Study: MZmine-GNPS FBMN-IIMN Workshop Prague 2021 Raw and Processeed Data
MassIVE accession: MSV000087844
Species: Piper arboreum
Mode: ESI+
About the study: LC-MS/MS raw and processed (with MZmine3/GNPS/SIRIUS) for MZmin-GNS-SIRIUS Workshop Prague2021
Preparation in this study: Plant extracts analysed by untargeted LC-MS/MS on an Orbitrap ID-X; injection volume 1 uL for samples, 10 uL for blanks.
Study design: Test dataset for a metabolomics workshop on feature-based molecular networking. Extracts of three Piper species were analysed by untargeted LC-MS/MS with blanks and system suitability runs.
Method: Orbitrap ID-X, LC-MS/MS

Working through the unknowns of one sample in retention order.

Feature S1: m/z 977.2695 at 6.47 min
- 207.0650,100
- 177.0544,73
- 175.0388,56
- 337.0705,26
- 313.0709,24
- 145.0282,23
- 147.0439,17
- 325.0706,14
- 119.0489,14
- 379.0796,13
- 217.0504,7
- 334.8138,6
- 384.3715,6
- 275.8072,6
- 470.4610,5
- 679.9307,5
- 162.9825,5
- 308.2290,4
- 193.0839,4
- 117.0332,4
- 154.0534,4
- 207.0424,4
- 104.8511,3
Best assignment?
Ion C48H49O22+, likely [M+H]+ of C48H48O22; structure open. (p = 0.90).
Peak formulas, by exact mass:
379.0796 C21H15O7+
337.0705 C19H13O6+
325.0706 C18H13O6+
313.0709 C17H13O6+
207.0650 C11H11O4+
177.0544 C10H9O3+
175.0388 C10H7O3+
147.0439 C9H7O2+
145.0282 C9H5O2+
119.0489 C8H7O+
117.0332 C8H5O+

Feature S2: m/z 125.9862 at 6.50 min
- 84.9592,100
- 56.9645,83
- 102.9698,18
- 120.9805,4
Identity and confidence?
Likely calcium adduct ion: CaC3H4NO2+. (p = 0.65)

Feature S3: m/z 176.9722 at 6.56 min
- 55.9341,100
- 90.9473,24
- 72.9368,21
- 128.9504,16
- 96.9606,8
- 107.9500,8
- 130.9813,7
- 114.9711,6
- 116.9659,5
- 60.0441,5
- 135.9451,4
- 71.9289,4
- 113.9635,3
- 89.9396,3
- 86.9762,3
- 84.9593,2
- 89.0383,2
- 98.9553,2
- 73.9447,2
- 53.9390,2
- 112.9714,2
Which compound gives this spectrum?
Likely inorganic or metal-containing ion. (p = 0.80)

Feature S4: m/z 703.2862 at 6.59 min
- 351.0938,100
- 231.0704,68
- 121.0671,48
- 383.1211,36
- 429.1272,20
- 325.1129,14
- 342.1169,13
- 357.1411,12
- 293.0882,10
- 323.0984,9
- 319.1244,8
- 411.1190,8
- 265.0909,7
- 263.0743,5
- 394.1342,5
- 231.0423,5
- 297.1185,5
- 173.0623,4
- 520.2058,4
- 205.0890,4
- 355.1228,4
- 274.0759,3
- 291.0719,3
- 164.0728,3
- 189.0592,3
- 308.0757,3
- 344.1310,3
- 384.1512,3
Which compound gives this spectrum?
Ion C38H43N2O11+, likely [M+H]+ of C38H42N2O11; structure open. Class: Aryltetralin lignans. This scan alone may not settle the call. (p = 0.85).
Peak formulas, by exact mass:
429.1272 C21H21N2O8+
411.1190 C21H19N2O7+
394.1342 C15H24NO11+
383.1211 C20H19N2O6+
357.1411 C16H23NO8+•
351.0938 C16H17NO8+•
342.1169 C15H20NO8+
325.1129 C12H21O10+
293.0882 C14H15NO6+•
265.0909 C10H17O8+
263.0743 C10H15O8+
231.0704 C6H15O9+

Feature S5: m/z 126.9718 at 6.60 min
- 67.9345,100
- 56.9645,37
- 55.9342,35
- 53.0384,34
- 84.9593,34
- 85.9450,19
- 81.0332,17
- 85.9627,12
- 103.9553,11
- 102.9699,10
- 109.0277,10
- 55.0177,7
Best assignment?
Likely inorganic or metal-containing ion. (p = 0.80)

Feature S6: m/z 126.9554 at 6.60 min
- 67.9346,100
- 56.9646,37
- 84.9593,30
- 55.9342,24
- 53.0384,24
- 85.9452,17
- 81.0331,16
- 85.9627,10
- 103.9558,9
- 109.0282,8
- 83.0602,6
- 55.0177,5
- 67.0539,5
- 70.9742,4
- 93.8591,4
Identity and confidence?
Likely inorganic or metal-containing ion. (p = 0.80)

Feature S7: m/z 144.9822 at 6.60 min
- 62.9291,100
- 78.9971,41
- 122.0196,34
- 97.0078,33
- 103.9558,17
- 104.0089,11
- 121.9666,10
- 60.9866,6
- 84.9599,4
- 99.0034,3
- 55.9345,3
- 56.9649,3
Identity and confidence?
Likely inorganic or metal-containing ion. (p = 0.80)

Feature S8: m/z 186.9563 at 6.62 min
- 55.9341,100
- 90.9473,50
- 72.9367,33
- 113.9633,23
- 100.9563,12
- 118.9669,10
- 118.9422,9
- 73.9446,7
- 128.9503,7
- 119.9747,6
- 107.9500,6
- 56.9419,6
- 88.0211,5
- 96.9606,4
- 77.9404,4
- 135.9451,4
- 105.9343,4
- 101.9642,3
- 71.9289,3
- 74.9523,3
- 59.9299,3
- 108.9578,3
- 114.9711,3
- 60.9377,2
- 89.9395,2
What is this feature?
Likely inorganic or metal-containing ion. (p = 0.80)

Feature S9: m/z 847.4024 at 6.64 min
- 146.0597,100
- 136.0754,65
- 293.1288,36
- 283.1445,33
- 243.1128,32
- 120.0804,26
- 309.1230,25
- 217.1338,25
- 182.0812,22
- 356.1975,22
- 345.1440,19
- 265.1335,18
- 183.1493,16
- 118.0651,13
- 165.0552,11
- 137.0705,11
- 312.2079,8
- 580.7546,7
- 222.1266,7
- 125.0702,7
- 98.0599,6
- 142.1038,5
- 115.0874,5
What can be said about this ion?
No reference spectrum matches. No confident formula. Small ions: 137.0705 C7H9N2O+, 136.0754 C8H10NO+, 120.0804 C8H10N+, 118.0651 C8H8N+, 98.0599 C5H8NO+. Possible markers: 136.0754 (tyrosine immonium), 120.0804 (phenylalanine immonium).

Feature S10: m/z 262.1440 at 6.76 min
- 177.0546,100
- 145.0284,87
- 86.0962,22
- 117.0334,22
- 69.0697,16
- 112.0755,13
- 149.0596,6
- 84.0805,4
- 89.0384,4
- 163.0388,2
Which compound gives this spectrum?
[M+H]+ of C15H19NO3; best candidate, uncertain: COc1cc(C=CC(=O)N2CCCCC2)ccc1O. (p = 0.69).
Possible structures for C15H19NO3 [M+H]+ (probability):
COc1cc(C=CC(=O)N2CCCCC2)ccc1O (0.69)
none of these (0.31)
Peak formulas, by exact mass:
177.0546 C10H9O3+ loss of C5H11N
149.0596 C9H9O2+
145.0284 C9H5O2+
117.0334 C8H5O+
112.0755 C6H10NO+
89.0384 C7H5+
86.0962 C5H12N+
84.0805 C5H10N+
69.0697 C5H9+

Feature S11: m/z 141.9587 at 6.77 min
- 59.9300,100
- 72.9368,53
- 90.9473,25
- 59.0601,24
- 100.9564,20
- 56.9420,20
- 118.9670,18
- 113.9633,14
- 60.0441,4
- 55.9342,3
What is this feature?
Likely inorganic or metal-containing ion. (p = 0.80)

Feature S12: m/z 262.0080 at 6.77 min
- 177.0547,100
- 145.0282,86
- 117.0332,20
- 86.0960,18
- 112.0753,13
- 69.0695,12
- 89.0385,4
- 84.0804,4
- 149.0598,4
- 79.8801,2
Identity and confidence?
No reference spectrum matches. No confident formula.

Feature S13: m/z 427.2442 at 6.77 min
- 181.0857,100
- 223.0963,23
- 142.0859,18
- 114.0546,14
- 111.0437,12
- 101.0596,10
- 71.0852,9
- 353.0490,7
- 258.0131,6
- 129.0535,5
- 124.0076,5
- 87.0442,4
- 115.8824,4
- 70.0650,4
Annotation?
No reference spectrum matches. Candidate ion formulas, none certain: C21H35N2O7+ 0.58. The first would be C21H34N2O7 as [M+H]+. Under C21H35N2O7+: peaks explained: 223.0963 C12H15O4+, 181.0857 C10H13O3+, 142.0859 C7H12NO2+, 129.0535 C6H9O3+, 114.0546 C5H8NO2+, 111.0437 C6H7O2+, 101.0596 C5H9O2+, 87.0442 C4H7O2+, 71.0852 C5H11+.

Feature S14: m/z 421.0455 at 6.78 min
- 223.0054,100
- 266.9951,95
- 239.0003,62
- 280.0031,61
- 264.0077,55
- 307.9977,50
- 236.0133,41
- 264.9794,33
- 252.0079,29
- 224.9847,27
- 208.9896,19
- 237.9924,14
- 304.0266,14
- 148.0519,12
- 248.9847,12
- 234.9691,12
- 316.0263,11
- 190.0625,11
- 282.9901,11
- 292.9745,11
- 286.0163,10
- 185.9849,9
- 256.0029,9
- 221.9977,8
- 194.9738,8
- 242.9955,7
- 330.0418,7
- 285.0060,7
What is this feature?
Likely iron adduct ion: FeC17H19NO8+. (p = 0.65)

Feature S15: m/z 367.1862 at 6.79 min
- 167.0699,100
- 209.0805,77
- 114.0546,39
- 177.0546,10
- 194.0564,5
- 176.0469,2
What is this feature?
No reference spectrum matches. Candidate ion formulas, none certain: C18H27N2O6+ 0.74. The first would be C18H26N2O6 as [M+H]+. Under C18H27N2O6+: main product ions: 209.0805 C11H13O4+, 177.0546 C10H9O3+, 167.0699 C9H11O3+, 114.0546 C5H8NO2+.

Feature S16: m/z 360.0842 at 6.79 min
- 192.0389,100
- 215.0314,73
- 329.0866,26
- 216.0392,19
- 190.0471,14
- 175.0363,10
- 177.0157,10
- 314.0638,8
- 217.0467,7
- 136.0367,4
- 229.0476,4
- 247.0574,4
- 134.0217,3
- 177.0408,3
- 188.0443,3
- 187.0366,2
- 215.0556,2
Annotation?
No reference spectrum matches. No confident formula.

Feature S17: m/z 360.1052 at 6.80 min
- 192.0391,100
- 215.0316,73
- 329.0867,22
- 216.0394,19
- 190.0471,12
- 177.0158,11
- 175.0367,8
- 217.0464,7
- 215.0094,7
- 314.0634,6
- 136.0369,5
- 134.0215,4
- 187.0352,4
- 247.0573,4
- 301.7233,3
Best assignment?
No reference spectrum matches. Candidate ion formulas, none certain: C16H19NNaO7+ 0.53. The first would be C16H19NO7 as [M+Na]+. Under C16H19NNaO7+: assigned ions: 314.0634 C14H13NNaO6+, 217.0464 C10H10NaO4+, 215.0316 C10H8NaO4+, 190.0471 C8H9NNaO3+, 187.0352 C9H8NaO3+, 177.0158 C7H6NaO4+, 175.0367 C8H8NaO3+, 136.0369 C5H7NNaO2+, 134.0215 C5H5NNaO2+.

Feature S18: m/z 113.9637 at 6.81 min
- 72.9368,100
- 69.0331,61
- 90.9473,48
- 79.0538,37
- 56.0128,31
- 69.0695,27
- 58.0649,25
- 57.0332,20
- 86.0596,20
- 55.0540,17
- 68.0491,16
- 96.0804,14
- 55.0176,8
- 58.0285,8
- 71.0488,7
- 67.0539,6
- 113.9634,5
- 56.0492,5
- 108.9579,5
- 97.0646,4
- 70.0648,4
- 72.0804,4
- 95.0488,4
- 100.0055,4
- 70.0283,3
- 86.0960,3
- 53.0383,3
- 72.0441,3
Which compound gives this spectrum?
Likely iron adduct ion: FeC2H4NO+. (p = 0.97)

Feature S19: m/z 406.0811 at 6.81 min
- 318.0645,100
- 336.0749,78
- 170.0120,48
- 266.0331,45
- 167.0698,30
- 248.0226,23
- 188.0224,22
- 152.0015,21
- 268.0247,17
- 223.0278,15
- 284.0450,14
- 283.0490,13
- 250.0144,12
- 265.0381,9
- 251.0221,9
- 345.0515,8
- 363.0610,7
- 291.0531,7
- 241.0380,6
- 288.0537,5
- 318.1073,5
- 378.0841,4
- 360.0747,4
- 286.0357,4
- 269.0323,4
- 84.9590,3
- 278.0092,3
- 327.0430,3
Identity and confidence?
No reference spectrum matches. Candidate ion formulas, none certain: C15H22NO8P2+ 0.49.
